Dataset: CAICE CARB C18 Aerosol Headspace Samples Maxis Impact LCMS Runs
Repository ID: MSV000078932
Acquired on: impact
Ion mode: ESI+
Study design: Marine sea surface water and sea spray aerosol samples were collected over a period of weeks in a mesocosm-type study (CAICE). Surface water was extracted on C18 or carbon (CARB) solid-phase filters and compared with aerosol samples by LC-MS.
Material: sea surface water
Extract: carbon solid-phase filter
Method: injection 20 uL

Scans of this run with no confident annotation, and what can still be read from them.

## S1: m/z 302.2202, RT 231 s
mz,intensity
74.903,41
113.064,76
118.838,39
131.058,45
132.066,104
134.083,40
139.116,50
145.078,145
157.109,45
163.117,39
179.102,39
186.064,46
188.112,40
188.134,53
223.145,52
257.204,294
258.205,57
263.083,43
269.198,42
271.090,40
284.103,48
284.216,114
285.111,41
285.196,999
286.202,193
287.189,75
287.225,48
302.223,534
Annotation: Ion C18H28N3O+, likely [M+H]+ of C18H27N3O; structure open. A better scan would help confirm this. Estimated probability 0.87.
Peaks: 302.223 C18H28N3O+ (precursor); 285.196 C18H25N2O+; 257.204 C17H25N2+
Structure candidates for C18H27N3O [M+H]+, most likely first: 17% NC(=O)CCCCCCCCCCc1nc2ccccc2[nH]1 (in silico); 83% none of these

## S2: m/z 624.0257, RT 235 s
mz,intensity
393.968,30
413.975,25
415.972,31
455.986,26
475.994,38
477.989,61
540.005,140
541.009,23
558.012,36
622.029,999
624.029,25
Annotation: Reads as inorganic or metal-containing ion. A better scan would help confirm this. Estimated probability 0.63.

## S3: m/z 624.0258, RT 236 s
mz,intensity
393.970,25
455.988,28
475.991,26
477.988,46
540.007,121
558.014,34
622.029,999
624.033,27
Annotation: Reads as inorganic or metal-containing ion. A better scan would help confirm this. Estimated probability 0.57.

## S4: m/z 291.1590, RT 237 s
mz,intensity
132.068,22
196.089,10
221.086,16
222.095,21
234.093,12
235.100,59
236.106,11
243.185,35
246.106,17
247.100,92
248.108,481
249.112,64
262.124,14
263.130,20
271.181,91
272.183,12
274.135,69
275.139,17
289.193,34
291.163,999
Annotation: Ion C18H19N4+, likely [M+H]+ of C18H18N4; structure open. Estimated probability 0.74.
Peaks: 291.163 C18H19N4+ (precursor); 274.135 C18H16N3+; 263.130 C16H15N4+; 247.100 C15H11N4+; 235.100 C14H11N4+
Structure candidates for C18H18N4 [M+H]+, most likely first: 23% spiro[1,3-dihydroimidazo[4,5-b]phenazine-2,1'-cyclohexane], c1ccc2nc3cc4c(cc3nc2c1)NC1(CCCCC1)N4; 77% none of these

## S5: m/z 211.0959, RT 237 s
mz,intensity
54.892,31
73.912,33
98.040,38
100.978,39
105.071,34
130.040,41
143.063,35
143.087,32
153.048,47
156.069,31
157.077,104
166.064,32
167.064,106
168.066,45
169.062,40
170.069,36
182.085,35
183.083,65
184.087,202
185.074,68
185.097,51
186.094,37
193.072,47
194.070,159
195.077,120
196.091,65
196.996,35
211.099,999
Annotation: Ion C12H11N4+, likely [M+H]+ of C12H10N4; structure open.

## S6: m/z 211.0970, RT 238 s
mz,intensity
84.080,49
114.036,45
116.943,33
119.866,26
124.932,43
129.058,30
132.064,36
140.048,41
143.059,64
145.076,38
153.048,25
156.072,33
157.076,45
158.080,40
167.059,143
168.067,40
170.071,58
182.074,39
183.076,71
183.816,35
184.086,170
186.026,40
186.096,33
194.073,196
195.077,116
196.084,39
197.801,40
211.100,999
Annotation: Tentatively 2,3-Phenazinediamine, Nc1cc2nc3ccccc3nc2cc1N or a related isomer (C12H10N4, [M+H]+). Estimated probability 0.54.
Peaks: 211.100 C12H11N4+ (precursor); 194.073 C12H8N3+; 184.086 C11H10N3+; 170.071 C10H8N3+; 167.059 C11H7N2+; 157.076 C10H9N2+; 145.076 C9H9N2+; 143.059 C9H7N2+; 140.048 C10H6N+
Structure candidates for C12H10N4 [M+H]+, most likely first: 45% 2,3-Phenazinediamine, Nc1cc2nc3ccccc3nc2cc1N; 5% phenazine-2,8-diamine, Nc1ccc2nc3ccc(N)cc3nc2c1; 5% phenazine-2,7-diamine, Nc1ccc2nc3cc(N)ccc3nc2c1; 3% phenazine-1,3-diamine, Nc1cc(N)c2nc3ccccc3nc2c1; 42% none of these

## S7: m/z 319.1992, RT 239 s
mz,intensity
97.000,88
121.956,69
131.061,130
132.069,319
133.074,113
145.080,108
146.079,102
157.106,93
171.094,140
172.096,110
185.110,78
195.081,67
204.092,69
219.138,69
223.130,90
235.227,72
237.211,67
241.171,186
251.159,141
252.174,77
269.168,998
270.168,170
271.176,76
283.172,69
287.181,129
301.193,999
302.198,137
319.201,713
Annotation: Best ion formula, uncertain: C18H27N2O3+. A better scan would help confirm this. Estimated probability 0.76.
Peaks: 319.201 C18H27N2O3+ (precursor); 301.193 C18H25N2O2+; 269.168 C17H21N2O+; 241.171 C16H21N2+; 219.138 C14H19O2+; 172.096 C8H14NO3+; 146.079 C6H12NO3+; 131.061 C8H7N2+

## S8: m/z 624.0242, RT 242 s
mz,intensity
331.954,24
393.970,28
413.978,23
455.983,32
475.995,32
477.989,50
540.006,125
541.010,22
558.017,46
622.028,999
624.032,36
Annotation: Reads as inorganic or metal-containing ion. A better scan would help confirm this. Estimated probability 0.59.

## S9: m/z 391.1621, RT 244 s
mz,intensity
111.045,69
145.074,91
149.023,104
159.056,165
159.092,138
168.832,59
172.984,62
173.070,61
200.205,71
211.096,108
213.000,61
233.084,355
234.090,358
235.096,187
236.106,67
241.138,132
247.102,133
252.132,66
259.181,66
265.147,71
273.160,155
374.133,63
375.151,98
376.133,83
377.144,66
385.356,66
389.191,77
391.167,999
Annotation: Candidate ion formulas, none certain: C15H27N4O6S+, score 0.33; C18H23N4O6+, score 0.09.

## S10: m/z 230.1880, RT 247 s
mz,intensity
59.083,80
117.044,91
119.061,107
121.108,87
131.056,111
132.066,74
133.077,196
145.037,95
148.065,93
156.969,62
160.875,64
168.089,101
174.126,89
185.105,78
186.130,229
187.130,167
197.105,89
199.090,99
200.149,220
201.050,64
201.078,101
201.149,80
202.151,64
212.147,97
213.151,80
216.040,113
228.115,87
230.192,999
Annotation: Best ion formula, uncertain: C16H24N+. A better scan would help confirm this. Some main peaks are unassigned, so the spectrum may be mixed.

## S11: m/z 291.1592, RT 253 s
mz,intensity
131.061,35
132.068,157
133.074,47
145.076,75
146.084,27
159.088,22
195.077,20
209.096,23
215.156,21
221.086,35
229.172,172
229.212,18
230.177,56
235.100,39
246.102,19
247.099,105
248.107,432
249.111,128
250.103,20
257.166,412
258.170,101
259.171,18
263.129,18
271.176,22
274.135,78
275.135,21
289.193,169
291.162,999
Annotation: Best ion formula, uncertain: C18H19N4+.

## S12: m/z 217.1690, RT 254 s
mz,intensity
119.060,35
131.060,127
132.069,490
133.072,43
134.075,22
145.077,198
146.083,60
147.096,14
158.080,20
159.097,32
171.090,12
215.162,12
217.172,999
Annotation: [M+H]+ of C14H20N2, probably 2-heptyl-1H-benzimidazole, CCCCCCCc1nc2ccccc2[nH]1. Likely class: Benzimidazoles. Estimated probability 0.70.
Peaks: 217.172 C14H21N2+ (precursor); 145.077 C9H9N2+; 131.060 C8H7N2+; 119.060 C7H7N2+
Structure candidates for C14H20N2 [M+H]+, most likely first: 70% 2-heptyl-1H-benzimidazole, CCCCCCCc1nc2ccccc2[nH]1; 30% none of these

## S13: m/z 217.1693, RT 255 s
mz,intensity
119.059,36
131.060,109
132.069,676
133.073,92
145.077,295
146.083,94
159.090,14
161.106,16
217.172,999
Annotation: [M+H]+ of C14H20N2, probably 2-heptyl-1H-benzimidazole, CCCCCCCc1nc2ccccc2[nH]1. Estimated probability 0.71.
Peaks: 217.172 C14H21N2+ (precursor); 145.077 C9H9N2+; 131.060 C8H7N2+; 119.059 C7H7N2+
Structure candidates for C14H20N2 [M+H]+, most likely first: 71% 2-heptyl-1H-benzimidazole, CCCCCCCc1nc2ccccc2[nH]1; 29% none of these

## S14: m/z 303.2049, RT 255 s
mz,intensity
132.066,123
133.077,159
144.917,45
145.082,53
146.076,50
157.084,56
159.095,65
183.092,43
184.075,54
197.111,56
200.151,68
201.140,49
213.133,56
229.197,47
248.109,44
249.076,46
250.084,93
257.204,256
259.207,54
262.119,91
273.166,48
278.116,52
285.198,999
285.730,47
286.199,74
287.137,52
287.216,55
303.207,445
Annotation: Best ion formula, uncertain: C18H27N2O2+. Estimated probability 0.59.
Peaks: 303.207 C18H27N2O2+ (precursor); 285.198 C18H25N2O+; 257.204 C17H25N2+; 229.197 C17H25+; 201.140 C13H17N2+; 133.077 C8H9N2+

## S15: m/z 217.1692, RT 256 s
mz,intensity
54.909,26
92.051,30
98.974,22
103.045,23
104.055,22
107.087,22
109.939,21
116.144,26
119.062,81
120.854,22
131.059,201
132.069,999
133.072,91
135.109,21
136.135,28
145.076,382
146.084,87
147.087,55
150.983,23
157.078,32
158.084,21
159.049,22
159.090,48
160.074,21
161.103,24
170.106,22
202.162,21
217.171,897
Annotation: [M+H]+ of C14H20N2; best candidate, uncertain: 2-heptyl-1H-benzimidazole, CCCCCCCc1nc2ccccc2[nH]1. Estimated probability 0.70.
Peaks: 217.171 C14H21N2+ (precursor); 159.090 C10H11N2+; 145.076 C9H9N2+; 131.059 C8H7N2+; 119.062 C7H7N2+
Structure candidates for C14H20N2 [M+H]+, most likely first: 70% 2-heptyl-1H-benzimidazole, CCCCCCCc1nc2ccccc2[nH]1; 30% none of these

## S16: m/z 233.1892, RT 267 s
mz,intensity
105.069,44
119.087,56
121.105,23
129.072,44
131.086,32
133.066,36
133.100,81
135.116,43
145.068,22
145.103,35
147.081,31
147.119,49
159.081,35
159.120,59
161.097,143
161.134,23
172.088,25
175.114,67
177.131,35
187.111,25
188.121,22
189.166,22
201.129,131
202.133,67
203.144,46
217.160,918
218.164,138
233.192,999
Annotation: Ion C16H25O+, likely [M+H]+ of C16H24O; structure open. Estimated probability 0.78.
Peaks: 217.160 C15H21O+; 203.144 C14H19O+; 161.097 C11H13O+; 135.116 C10H15+; 133.100 C10H13+; 119.087 C9H11+; 105.069 C8H9+
Structure candidates for C16H24O [M+H]+, most likely first: 10% 1-(3,5-ditert-butylphenyl)ethanone, CC(=O)c1cc(C(C)(C)C)cc(C(C)(C)C)c1; 90% none of these

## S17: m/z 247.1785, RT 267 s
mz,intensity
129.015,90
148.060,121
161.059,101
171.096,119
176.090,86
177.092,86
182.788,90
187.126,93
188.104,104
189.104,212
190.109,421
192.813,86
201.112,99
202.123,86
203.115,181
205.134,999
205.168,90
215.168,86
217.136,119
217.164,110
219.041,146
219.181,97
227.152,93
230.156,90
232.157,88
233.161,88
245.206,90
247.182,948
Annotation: Mass differences fit C3H6 to 205.134. Candidate ion formulas, none certain: C15H23N2O+, score 0.85. The first would be C15H22N2O as [M+H]+. Under C15H23N2O+: assigned ions: 230.156 C15H20NO+, 217.136 C13H17N2O+, 205.168 C13H21N2+, 205.134 C12H17N2O+, 202.123 C13H16NO+, 189.104 C11H13N2O+.

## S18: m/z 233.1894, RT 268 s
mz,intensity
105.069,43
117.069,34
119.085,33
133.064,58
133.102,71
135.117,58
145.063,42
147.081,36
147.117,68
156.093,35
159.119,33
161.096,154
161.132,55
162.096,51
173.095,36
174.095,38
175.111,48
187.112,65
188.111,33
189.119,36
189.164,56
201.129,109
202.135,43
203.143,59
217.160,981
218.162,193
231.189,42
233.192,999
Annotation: Ion C16H25O+, likely [M+H]+ of C16H24O; structure open. Estimated probability 0.77.
Peaks: 217.160 C15H21O+; 203.143 C14H19O+; 189.164 C14H21+; 175.111 C12H15O+; 161.132 C12H17+; 161.096 C11H13O+; 147.117 C11H15+; 135.117 C10H15+; 133.102 C10H13+; 133.064 C9H9O+; 105.069 C8H9+
Structure candidates for C16H24O [M+H]+, most likely first: 10% 1-(3,5-ditert-butylphenyl)ethanone, CC(=O)c1cc(C(C)(C)C)cc(C(C)(C)C)c1; 90% none of these

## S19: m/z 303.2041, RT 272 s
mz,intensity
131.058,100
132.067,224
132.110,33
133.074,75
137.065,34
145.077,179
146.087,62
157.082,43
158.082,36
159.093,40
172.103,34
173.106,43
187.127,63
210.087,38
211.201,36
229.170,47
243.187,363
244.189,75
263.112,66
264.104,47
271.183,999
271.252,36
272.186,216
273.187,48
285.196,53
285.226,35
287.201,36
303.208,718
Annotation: Ion C18H27N2O2+, likely [M+H]+ of C18H26N2O2; structure open. Estimated probability 0.72.
Peaks: 303.208 C18H27N2O2+ (precursor); 285.196 C18H25N2O+; 271.183 C17H23N2O+; 243.187 C16H23N2+; 229.170 C15H21N2+; 173.106 C11H13N2+; 159.093 C10H11N2+; 145.077 C9H9N2+; 133.074 C8H9N2+
Structure candidates for C18H26N2O2 [M+H]+, most likely first: 9% COC(=O)CCCCCCCCCc1nc2ccccc2[nH]1 (in silico); 6% COC(=O)CCCCCCCCCc1cccc2cncn12 (in silico); 85% none of these
